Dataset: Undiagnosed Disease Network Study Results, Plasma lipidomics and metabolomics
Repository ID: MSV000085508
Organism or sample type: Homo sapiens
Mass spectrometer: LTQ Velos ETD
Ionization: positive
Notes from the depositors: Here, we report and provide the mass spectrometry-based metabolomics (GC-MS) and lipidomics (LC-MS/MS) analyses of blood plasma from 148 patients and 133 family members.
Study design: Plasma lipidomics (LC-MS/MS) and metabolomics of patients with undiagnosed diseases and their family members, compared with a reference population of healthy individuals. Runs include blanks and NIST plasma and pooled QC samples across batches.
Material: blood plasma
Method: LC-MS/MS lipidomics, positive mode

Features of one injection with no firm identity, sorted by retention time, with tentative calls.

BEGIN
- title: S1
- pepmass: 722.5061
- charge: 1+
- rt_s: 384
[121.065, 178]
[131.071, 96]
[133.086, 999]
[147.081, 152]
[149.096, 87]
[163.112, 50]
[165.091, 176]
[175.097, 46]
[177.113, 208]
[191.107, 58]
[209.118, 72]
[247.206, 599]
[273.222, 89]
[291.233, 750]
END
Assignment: [M+NH4]+ of C37H68O12; a weak lead is CCCCCCCCCc1ccc(OCCOCCOCCOCCOCCOCCOCCOCCOCCOCCOCCO)cc1 or something close to it. Likely class: Phenol ethers.
Peak formulas, by exact mass: 121.065 = C8H9O+; 131.071 = C6H11O3+; 133.086 = C6H13O3+; 147.081 = C10H11O+; 149.096 = C10H13O+; 163.112 = C11H15O+; 165.091 = C10H13O2+; 175.097 = C8H15O4+; 177.113 = C8H17O4+; 191.107 = C12H15O2+; 209.118 = C12H17O3+; 247.206 = C17H27O+; 273.222 = C19H29O+; 291.233 = C19H31O2+
Structure candidates for C37H68O12 [M+NH4]+, most likely first: CCCCCCCCCc1ccc(OCCOCCOCCOCCOCCOCCOCCOCCOCCOCCOCCO)cc1: 0.39; CCCCCCC(C)(C)c1ccc(OCCOCCOCCOCCOCCOCCOCCOCCOCCOCCOCCO)cc1: 0.05; CCC(C)CCC(CC)c1ccc(OCCOCCOCCOCCOCCOCCOCCOCCOCCOCCOCCO)cc1: 0.05; CCCCCC(C)(CC)c1ccc(OCCOCCOCCOCCOCCOCCOCCOCCOCCOCCOCCO)cc1: 0.04; other: 0.47

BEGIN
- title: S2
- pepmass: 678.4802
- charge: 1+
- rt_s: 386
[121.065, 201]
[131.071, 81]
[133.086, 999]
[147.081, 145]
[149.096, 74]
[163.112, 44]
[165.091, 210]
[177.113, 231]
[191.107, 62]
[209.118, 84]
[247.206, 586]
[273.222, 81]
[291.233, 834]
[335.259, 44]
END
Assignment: [M+NH4]+ of C35H64O11; a weak lead is CCCCCCCCCc1ccc(OCCOCCOCCOCCOCCOCCOCCOCCOCCOCCO)cc1 or something close to it. Likely class: Phenol ethers.
Peak formulas, by exact mass: 121.065 = C8H9O+; 131.071 = C6H11O3+; 133.086 = C6H13O3+; 147.081 = C10H11O+; 149.096 = C10H13O+; 163.112 = C11H15O+; 165.091 = C10H13O2+; 177.113 = C8H17O4+; 191.107 = C12H15O2+; 209.118 = C12H17O3+; 247.206 = C17H27O+; 273.222 = C19H29O+; 291.233 = C19H31O2+; 335.259 = C21H35O3+
Structure candidates for C35H64O11 [M+NH4]+, most likely first: CCCCCCCCCc1ccc(OCCOCCOCCOCCOCCOCCOCCOCCOCCOCCO)cc1: 0.34; CC(C)CC(C)CC(C)c1ccc(OCCOCCOCCOCCOCCOCCOCCOCCOCCOCCO)cc1: 0.06; CCC(C)CCC(CC)c1ccc(OCCOCCOCCOCCOCCOCCOCCOCCOCCOCCO)cc1: 0.06; CCCCCCC(C)(C)c1ccc(OCCOCCOCCOCCOCCOCCOCCOCCOCCOCCO)cc1: 0.04; CC(C)CCCCCCc1ccc(OCCOCCOCCOCCOCCOCCOCCOCCOCCOCCO)cc1: 0.03; other: 0.47

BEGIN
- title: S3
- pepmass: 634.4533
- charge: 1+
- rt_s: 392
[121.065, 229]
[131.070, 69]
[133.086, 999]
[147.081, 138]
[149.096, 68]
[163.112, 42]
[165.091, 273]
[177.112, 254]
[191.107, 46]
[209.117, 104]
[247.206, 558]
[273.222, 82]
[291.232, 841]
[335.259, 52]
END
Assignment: [M+NH4]+ of C33H60O10; best candidate, uncertain: Nonoxynol-9, CCCCCCCCCc1ccc(OCCOCCOCCOCCOCCOCCOCCOCCOCCO)cc1. Likely class: Phenol ethers.
Peak formulas, by exact mass: 121.065 = C8H9O+; 131.070 = C6H11O3+; 133.086 = C6H13O3+; 147.081 = C10H11O+; 149.096 = C10H13O+; 163.112 = C11H15O+; 165.091 = C10H13O2+; 177.112 = C8H17O4+; 191.107 = C12H15O2+; 209.117 = C12H17O3+; 247.206 = C17H27O+; 273.222 = C19H29O+; 291.232 = C19H31O2+; 335.259 = C21H35O3+
Structure candidates for C33H60O10 [M+NH4]+, most likely first: Nonoxynol-9, CCCCCCCCCc1ccc(OCCOCCOCCOCCOCCOCCOCCOCCOCCO)cc1: 0.52; CCC(C)CCC(CC)c1ccc(OCCOCCOCCOCCOCCOCCOCCOCCOCCO)cc1: 0.07; CCC(C)CC(C)(CC)c1ccc(OCCOCCOCCOCCOCCOCCOCCOCCOCCO)cc1: 0.06; CCCCCCC(C)(C)c1ccc(OCCOCCOCCOCCOCCOCCOCCOCCOCCO)cc1: 0.05; other: 0.30

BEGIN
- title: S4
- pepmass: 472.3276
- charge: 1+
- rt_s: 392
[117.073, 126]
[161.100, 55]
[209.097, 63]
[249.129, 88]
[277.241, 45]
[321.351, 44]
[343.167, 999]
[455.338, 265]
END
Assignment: Ion formula C25H46NO7+; adduct and structure open. A better scan would help confirm this. Much of the strong signal is not assigned to this ion.

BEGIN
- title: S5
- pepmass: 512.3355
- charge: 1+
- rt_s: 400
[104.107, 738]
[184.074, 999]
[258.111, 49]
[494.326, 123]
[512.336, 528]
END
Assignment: Tentatively the lipid LPC 16:0;O (C24H50NO8P, [M+H]+).
Peak formulas, by exact mass: 104.107 = C5H14NO+; 184.074 = C5H15NO4P+; 258.111 = C8H21NO6P+; 494.326 = C24H49NO7P+ loss of H2O; 512.336 = precursor

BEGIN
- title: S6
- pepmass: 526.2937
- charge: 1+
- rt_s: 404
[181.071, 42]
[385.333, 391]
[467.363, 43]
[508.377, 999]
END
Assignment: Ion formula probably C30H36N7O2+. A better scan would help confirm this. Much of the strong signal is not assigned to this ion.

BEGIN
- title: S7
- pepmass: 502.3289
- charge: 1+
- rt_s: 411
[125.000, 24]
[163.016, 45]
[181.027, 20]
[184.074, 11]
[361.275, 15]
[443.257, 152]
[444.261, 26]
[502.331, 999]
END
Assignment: Ion formula probably C26H49NO6P+.
Peak formulas, by exact mass: 125.000 = C2H6O4P+; 163.016 = C5H8O4P+; 181.027 = C5H10O5P+; 184.074 = C5H15NO4P+; 361.275 = C23H37O3+; 443.257 = C23H40O6P+ loss of C3H9N; 502.331 = precursor

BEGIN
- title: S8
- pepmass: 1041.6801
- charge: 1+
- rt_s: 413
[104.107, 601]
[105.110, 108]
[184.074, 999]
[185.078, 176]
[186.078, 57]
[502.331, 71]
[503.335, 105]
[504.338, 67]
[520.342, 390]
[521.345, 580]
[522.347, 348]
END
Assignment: Ion formula probably C52H101N2O14P2+. The selected precursor is its M+2 isotope peak.

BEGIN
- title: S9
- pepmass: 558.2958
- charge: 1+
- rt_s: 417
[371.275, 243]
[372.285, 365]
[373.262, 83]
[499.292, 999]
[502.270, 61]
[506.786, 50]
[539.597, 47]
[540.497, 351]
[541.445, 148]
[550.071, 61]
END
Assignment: Ion formula C26H50KNO7P+; adduct and structure open. This ion alone may not settle the call.

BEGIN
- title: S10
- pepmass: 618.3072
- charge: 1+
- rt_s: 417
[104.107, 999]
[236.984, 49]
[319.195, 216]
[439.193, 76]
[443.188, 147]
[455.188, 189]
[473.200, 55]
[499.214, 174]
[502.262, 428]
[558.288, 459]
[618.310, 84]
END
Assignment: Mass differences fit C2H4O2 to 558.288. Small ions: 104.107 C5H14NO+. Commonly read as 104.107 (choline), though other structures fit. No formula scored well. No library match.

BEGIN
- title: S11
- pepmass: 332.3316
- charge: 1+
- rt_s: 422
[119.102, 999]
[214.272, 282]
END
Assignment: Ion formula probably C23H42N+.

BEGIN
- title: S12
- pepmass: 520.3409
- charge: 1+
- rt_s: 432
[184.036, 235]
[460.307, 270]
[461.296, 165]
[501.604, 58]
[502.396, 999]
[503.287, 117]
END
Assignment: Ion formula C26H51NO7P+; adduct and structure open. A better scan would help confirm this. Much of the strong signal is not assigned to this ion.

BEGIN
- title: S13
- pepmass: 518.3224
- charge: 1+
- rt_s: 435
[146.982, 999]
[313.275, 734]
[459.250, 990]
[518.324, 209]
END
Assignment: Tentatively the lipid LPC 16:0 (C24H50NO7P, [M+Na]+).
Peak formulas, by exact mass: 146.982 = C2H5NaO4P+; 313.275 = C19H37O3+; 459.250 = C21H41NaO7P+ loss of C3H9N; 518.324 = precursor

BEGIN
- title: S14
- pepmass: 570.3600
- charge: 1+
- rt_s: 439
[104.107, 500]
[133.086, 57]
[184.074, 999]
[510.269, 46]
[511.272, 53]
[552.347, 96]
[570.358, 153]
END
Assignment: Tentative formulas, best first: C37H48NO4+ (score 0.52, explains 84%); C27H57NO7PS+ (score 0.08, explains 93%). If C37H48NO4+: fragments: 552.347 C37H46NO3+, 104.107 C5H14NO+. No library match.

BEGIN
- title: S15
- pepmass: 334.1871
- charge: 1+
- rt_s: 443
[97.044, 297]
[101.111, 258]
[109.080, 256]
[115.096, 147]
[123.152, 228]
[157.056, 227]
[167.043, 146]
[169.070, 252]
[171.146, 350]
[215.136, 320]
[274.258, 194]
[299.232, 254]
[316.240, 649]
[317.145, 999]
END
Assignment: Ion formula probably C15H28NO7+. A better scan would help confirm this.

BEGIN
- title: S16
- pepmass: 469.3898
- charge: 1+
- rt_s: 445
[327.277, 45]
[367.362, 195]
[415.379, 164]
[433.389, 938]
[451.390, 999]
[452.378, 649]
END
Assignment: Ion formula probably C28H53O5+. A better scan would help confirm this. Much of the strong signal is not assigned to this ion.

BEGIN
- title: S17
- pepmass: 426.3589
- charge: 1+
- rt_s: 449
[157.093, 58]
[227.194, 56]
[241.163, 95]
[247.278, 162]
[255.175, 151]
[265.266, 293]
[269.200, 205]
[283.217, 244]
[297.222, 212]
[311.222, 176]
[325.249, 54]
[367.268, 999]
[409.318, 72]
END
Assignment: Ion formula probably C25H48NO4+. A better scan would help confirm this.

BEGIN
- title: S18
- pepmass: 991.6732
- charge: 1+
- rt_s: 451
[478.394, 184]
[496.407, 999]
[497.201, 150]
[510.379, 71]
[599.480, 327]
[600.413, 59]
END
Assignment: Ion formula C48H101N2O14P2+; adduct and structure open. A better scan would help confirm this.
Peak formulas, by exact mass: 510.379 = C29H52NO6+; 599.480 = C35H68O5P+

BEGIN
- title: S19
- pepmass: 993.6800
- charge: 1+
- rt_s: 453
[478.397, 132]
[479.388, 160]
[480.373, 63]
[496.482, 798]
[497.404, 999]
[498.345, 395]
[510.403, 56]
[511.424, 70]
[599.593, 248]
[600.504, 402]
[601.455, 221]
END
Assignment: Ion formula C48H101N2O14P2+; adduct and structure open. The selected precursor is its M+2 isotope peak.

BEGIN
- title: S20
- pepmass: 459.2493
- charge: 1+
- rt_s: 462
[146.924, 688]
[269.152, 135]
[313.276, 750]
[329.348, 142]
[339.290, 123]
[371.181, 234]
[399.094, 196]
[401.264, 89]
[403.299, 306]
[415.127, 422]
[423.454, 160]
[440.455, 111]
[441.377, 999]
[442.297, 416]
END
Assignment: Ion formula probably C21H41NaO7P+. A better scan would help confirm this.

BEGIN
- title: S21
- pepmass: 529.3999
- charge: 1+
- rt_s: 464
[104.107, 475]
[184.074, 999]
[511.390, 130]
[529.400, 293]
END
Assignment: Mass differences fit H2O to 511.390. Small ions: 104.107 C5H14NO+. Commonly read as 104.107 (choline), though other structures fit. Tentative formulas, best first: C25H58N2O7P+ (score 0.11, explains 96%). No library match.

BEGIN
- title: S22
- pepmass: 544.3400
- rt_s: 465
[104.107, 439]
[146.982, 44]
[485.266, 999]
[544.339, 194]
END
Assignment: Probably LPC 18:1, C26H52NO7P, as [M+Na]+. This ion alone may not settle the call.
Peak formulas, by exact mass: 104.107 = C5H14NO+; 146.982 = C2H5NaO4P+; 485.266 = C23H43NaO7P+ loss of C3H9N; 544.339 = precursor

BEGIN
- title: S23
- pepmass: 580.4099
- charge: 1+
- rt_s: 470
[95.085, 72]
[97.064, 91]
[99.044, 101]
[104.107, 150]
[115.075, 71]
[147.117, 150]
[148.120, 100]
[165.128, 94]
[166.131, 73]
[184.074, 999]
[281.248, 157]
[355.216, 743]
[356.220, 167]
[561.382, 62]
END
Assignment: Ion formula probably C28H59N3O7P+. A better scan would help confirm this.
Peak formulas, by exact mass: 95.085 = C7H11+; 97.064 = C6H9O+; 99.044 = C5H7O2+; 104.107 = C5H14NO+; 115.075 = C6H11O2+; 147.117 = C11H15+; 165.128 = C11H17O+; 184.074 = C5H15NO4P+; 281.248 = C18H33O2+

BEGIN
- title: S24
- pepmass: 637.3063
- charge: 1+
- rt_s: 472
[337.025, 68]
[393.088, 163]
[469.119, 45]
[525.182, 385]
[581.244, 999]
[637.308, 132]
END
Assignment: Ion formula probably C33H51O8P2+. This ion alone may not settle the call.
Peak formulas, by exact mass: 337.025 = C11H15O8P2+; 393.088 = C15H23O8P2+; 469.119 = C21H27O8P2+; 525.182 = C25H35O8P2+; 581.244 = C29H43O8P2+ loss of C4H8; 637.308 = precursor

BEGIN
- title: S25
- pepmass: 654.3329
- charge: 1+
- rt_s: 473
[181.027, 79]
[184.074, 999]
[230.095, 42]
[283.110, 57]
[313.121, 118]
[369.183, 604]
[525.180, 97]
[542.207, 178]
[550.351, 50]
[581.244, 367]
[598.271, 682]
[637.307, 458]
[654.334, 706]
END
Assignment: Ion formula probably C33H54NO8P2+. A better scan would help confirm this.
Peak formulas, by exact mass: 181.027 = C5H10O5P+; 184.074 = C5H15NO4P+; 230.095 = C10H17NO3P+; 283.110 = C14H20O4P+; 313.121 = C15H22O5P+; 369.183 = C19H30O5P+; 525.180 = C25H35O8P2+; 542.207 = C25H38NO8P2+; 581.244 = C29H43O8P2+ loss of C4H11N; 598.271 = C29H46NO8P2+ loss of C4H8; 637.307 = C33H51O8P2+ loss of NH3; 654.334 = precursor

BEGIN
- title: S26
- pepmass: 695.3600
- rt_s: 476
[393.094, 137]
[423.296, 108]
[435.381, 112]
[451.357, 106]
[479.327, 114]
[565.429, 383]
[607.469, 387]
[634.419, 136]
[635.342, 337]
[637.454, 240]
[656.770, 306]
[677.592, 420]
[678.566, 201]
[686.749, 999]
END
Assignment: Ion formula probably C35H57N2O8P2+. This ion alone may not settle the call.

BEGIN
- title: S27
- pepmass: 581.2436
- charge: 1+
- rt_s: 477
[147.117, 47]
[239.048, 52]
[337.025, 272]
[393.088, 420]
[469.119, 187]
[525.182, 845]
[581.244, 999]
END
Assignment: Mass differences fit C4H8 to 525.182. Small ions: 147.117 C11H15+. Tentative formulas, best first: C30H37N4O6S+ (score 0.08, explains 100%). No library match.

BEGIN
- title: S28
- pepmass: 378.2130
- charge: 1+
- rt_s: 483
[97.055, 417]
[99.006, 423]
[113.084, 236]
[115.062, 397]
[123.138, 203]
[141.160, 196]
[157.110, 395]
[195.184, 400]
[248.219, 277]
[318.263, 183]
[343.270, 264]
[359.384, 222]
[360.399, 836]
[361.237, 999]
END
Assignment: Ion formula probably C17H32NO8+. A better scan would help confirm this. Much of the strong signal is not assigned to this ion.

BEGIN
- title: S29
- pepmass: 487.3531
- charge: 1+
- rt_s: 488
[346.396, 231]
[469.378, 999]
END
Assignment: Ion formula probably C29H47N2O4+. A better scan would help confirm this. Much of the strong signal is not assigned to this ion.
